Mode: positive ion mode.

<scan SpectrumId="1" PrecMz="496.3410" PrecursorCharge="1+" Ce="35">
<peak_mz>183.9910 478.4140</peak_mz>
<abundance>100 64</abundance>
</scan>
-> Ion formula probably C24H51NO7P+. This scan alone may not settle the call. RT = 86.3 min

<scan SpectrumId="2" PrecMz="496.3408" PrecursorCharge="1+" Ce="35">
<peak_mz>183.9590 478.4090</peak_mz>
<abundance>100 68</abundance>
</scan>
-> Ion formula probably C24H51NO7P+. This scan alone may not settle the call. Much of the strong signal is not assigned to this ion. RT = 86.4 min

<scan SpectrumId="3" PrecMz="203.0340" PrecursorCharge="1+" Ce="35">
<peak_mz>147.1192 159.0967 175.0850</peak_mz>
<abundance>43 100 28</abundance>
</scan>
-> Likely inorganic or metal-containing ion. This scan alone may not settle the call. Confidence 0.78. RT = 86.7 min

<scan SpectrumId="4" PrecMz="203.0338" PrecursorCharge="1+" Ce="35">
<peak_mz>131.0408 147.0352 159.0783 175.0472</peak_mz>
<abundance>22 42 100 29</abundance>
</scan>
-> Composition C11H7O4+; not identified further. This scan alone may not settle the call. Much of the strong signal is not assigned to this ion. RT = 87.1 min

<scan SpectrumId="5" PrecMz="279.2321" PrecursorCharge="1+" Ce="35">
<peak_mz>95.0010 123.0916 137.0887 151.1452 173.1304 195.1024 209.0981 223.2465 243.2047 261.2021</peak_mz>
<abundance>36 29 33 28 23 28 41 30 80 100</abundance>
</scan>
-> Ion formula probably C18H31O2+. This scan alone may not settle the call. Much of the strong signal is not assigned to this ion. RT = 87.9 min

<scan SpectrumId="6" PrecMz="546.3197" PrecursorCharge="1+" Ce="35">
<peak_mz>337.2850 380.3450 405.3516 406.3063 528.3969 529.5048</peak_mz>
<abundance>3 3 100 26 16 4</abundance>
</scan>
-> Tentatively the lipid PE 22:3 (C27H48NO8P, [M+H]+). This scan alone may not settle the call. Confidence 0.69. RT = 87.9 min.
Peak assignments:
- 406.3063 C21H45NO4P+

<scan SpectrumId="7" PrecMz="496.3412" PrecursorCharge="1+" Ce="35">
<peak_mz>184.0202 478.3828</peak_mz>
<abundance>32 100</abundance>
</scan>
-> Ion formula probably C24H51NO7P+. This scan alone may not settle the call. Much of the strong signal is not assigned to this ion. RT = 88.2 min

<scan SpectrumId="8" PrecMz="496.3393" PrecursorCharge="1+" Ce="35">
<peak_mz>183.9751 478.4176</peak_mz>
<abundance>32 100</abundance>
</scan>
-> Ion formula probably C24H51NO7P+. This scan alone may not settle the call. Much of the strong signal is not assigned to this ion. RT = 88.5 min

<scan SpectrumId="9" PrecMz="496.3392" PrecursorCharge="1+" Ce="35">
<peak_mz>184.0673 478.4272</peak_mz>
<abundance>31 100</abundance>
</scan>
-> Ion formula probably C24H51NO7P+. This scan alone may not settle the call. Much of the strong signal is not assigned to this ion. RT = 88.6 min

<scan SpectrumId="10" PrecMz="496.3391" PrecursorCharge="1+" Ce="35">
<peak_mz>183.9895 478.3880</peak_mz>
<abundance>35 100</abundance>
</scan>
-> Ion formula probably C24H51NO7P+. This scan alone may not settle the call. Much of the strong signal is not assigned to this ion. RT = 88.6 min

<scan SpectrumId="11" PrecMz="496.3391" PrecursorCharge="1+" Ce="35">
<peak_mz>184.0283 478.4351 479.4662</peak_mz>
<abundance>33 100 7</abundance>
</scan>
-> Ion formula probably C24H51NO7P+. This scan alone may not settle the call. Much of the strong signal is not assigned to this ion. RT = 88.7 min

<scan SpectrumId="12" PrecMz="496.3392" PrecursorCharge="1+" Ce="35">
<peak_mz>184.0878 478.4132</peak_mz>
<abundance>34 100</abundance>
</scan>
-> Ion formula probably C24H51NO7P+. Much of the strong signal is not assigned to this ion. RT = 89.0 min

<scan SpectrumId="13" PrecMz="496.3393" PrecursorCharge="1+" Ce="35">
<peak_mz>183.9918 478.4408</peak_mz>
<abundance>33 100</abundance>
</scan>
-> Ion formula probably C24H51NO7P+. This scan alone may not settle the call. Much of the strong signal is not assigned to this ion. RT = 89.0 min

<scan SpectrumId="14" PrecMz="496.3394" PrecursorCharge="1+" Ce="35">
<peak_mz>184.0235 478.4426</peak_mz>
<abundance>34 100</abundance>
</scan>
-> Ion formula probably C24H51NO7P+. This scan alone may not settle the call. Much of the strong signal is not assigned to this ion. RT = 89.1 min

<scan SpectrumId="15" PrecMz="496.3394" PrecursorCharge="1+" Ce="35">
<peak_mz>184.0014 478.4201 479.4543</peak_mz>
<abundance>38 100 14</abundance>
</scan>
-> Ion formula probably C24H51NO7P+. Much of the strong signal is not assigned to this ion. RT = 89.1 min

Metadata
Listed for the study as a whole: Petroselinum crispum, blank sample
Acquired on: LTQ-FT (Thermo Fisher Scientific)
This injection: treatment: cultivation shelf grown, 34S labeled; tissue: shoot; cultivar: Paramount
Study: LC-MS analysis of parsley
Repository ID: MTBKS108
